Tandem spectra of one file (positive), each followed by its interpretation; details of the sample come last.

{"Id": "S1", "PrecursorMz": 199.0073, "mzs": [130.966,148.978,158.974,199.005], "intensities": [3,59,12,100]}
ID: Reads as inorganic or metal-containing ion. Eluted at 978 s.

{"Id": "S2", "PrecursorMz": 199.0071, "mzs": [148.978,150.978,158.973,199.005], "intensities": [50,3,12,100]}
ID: Reads as inorganic or metal-containing ion. Eluted at 965 s.

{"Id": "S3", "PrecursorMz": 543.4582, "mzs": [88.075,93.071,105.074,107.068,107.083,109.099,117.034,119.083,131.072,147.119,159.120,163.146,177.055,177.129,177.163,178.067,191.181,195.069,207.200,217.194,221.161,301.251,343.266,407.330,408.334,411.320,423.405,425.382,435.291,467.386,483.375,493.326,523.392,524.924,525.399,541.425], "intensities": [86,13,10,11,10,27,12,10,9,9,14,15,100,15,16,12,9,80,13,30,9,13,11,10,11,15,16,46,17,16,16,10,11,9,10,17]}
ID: Fragments with one fitting formula: 93.071 C7H9+, 88.075 C4H10NO+. Eluted at 971 s.

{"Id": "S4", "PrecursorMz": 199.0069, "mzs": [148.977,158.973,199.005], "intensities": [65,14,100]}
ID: Reads as inorganic or metal-containing ion. Eluted at 966 s.

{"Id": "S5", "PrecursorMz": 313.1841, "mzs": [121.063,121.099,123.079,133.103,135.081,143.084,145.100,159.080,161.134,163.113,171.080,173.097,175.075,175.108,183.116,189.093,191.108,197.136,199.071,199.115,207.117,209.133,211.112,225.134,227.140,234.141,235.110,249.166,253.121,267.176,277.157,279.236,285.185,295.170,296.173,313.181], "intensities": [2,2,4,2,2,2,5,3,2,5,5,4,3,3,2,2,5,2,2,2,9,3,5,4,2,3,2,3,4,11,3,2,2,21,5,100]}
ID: Neutral losses: CH2O2 to 267.176, CH2O2 + H2O to 249.166. Eluted at 973 s.

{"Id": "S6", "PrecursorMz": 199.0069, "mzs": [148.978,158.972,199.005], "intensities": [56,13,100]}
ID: Reads as inorganic or metal-containing ion. Eluted at 976 s.

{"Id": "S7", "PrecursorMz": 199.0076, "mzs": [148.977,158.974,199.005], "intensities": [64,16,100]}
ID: Reads as inorganic or metal-containing ion. Eluted at 970 s.

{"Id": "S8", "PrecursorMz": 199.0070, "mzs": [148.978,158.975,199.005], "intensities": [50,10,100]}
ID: Reads as inorganic or metal-containing ion. Eluted at 969 s.

{"Id": "S9", "PrecursorMz": 354.3414, "mzs": [71.092,81.068,82.073,83.085,84.091,95.086,96.089,97.101,109.102,110.105,111.117,117.094,123.118,123.144,125.134,127.043,137.133,151.145,153.127,165.166,168.941,179.192,193.199,221.225,235.244,277.290,278.291,296.298,321.320,335.276,337.221,337.320,337.327,338.342,338.413,339.349], "intensities": [10,33,19,53,12,67,44,100,90,11,79,11,87,9,31,9,38,29,12,29,9,9,12,20,13,90,18,16,16,12,9,14,20,96,10,20], "label": ["","","","C6H11+","","C7H11+","","C7H13+","C8H13+","","C8H15+","","C9H15+","","C9H17+","","C10H17+","","C10H17O+","","","","","C16H29+ loss of C6H15NO2","C17H31+ loss of C5H13NO2","C20H37+ loss of C2H7NO2","","","","","","","","","",""]}
ID: C22H44NO2+; most likely C22H40O2 as [M+NH4]+. No structure assigned. Eluted at 967 s.

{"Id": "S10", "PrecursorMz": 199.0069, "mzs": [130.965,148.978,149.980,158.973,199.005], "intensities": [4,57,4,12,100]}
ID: Reads as inorganic or metal-containing ion. Eluted at 968 s.

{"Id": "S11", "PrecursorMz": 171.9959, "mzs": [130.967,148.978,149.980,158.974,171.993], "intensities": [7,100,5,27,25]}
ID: Reads as inorganic or metal-containing ion. Eluted at 975 s.

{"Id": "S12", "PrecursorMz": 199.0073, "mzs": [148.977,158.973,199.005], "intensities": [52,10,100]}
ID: Reads as inorganic or metal-containing ion. Eluted at 964 s.

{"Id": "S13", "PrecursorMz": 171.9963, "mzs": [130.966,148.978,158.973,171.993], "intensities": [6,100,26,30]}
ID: Reads as inorganic or metal-containing ion. Eluted at 977 s.

{"Id": "S14", "PrecursorMz": 439.3255, "mzs": [81.070,93.070,95.085,107.084,109.102,121.102,123.117,135.117,137.132,147.118,149.133,161.134,163.149,167.071,177.129,177.165,189.165,191.180,203.182,205.197,217.121,217.198,221.119,245.190,271.172,273.259,285.183,289.180,290.185,297.190,301.219,411.325,412.330,421.310,422.314,439.321], "intensities": [8,2,8,2,9,11,7,5,9,2,12,2,6,11,2,4,3,4,3,4,2,3,12,3,2,9,2,8,2,2,2,15,5,6,2,100], "label": ["C6H9+","C7H9+","C7H11+","C8H11+","C8H13+","C9H13+","C9H15+","C10H15+","C10H17+","C11H15+","C11H17+","C12H17+","C12H19+","C9H11O3+","C12H17O+","C13H21+","C14H21+","C14H23+","","C15H25+","C14H17O2+","","C13H17O3+","C17H25O+ loss of C12H18O2","","C20H33+ loss of C9H10O3","C19H25O2+ loss of C10H18O","C18H25O3+ loss of C11H18","","","","C28H43O2+ loss of CO","","C29H41O2+ loss of H2O","","C29H43O3+ (precursor)"]}
ID: Composition C29H43O3+; not identified further. A better scan would help confirm this. Eluted at 969 s.
Chance of each structure for C29H42O3 [M+H]+: 0.15 CC(C)=CCCC(C)=CCCC(C)=CCCC1(C)CCc2c(C=O)c(O)c(C)c(C)c2O1; 0.03 CC(C)=CCCC(C)=CCCC(C)=CCCC1(C)CCc2c(C)c(OC=O)cc(C)c2O1; 0.03 CC(C)=CCCC(C)=CCCC(C)=CCCC1(C)CCc2c(C)c(O)c(C=O)c(C)c2O1; 0.79 not listed

{"Id": "S15", "PrecursorMz": 502.4315, "mzs": [81.070,95.086,107.085,109.100,123.117,135.122,137.133,147.117,149.134,151.150,161.134,163.114,163.149,173.136,175.151,176.155,177.126,177.164,191.144,191.180,193.160,193.197,205.192,231.215,233.224,243.213,245.192,257.224,275.242,301.247,355.303,407.367,425.376,426.379,467.389,485.394], "intensities": [23,33,15,37,30,21,100,20,18,33,14,14,24,20,31,16,22,18,42,27,42,16,15,13,16,18,14,19,23,19,18,14,99,35,29,21], "label": ["C6H9+","C7H11+","C8H11+","C8H13+","C9H15+","","C10H17+","C11H15+","C11H17+","C11H19+","C12H17+","","C12H19+","","","","C12H17O+","C13H21+","C13H19O+","C14H23+","C13H21O+","C14H25+","C15H25+","","C17H29+","C18H27+","C17H25O+","C19H29+","","","C25H39O+ loss of C7H17NO2","C30H47+ loss of C2H9NO3","C30H49O+ loss of C2H7NO2","","C32H51O2+ loss of H2O + NH3","C32H53O3+ loss of NH3"]}
ID: Composition C32H56NO3+; not identified further. A better scan would help confirm this. Eluted at 971 s.

{"Id": "S16", "PrecursorMz": 472.3841, "mzs": [165.092,175.076,203.181,205.124,217.124,231.139,287.200,423.326,424.331,425.331], "intensities": [27,7,4,6,13,4,5,100,35,6], "label": ["C10H13O2+","C11H11O2+","C15H23+","C13H17O2+","C14H17O2+","C15H19O2+","C19H27O2+ loss of C11H23NO","C29H43O2+ loss of CH7NO","",""]}
ID: [M+NH4]+ of C30H46O3; a weak lead is COCc1c(O)c(C)c(C)c2c1CCC(C)(CCC=C(C)CCC=C(C)CCC=C(C)C)O2 or something close to it. Eluted at 974 s.
Chance of each structure for C30H46O3 [M+NH4]+: 0.12 COCc1c(O)c(C)c(C)c2c1CCC(C)(CCC=C(C)CCC=C(C)CCC=C(C)C)O2; 0.88 not listed

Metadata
Mass spectrometer: Maxis II q-TOF
Preparation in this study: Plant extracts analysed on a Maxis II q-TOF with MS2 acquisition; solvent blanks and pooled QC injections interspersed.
Run type: pooled QC
Project: Various plant parts
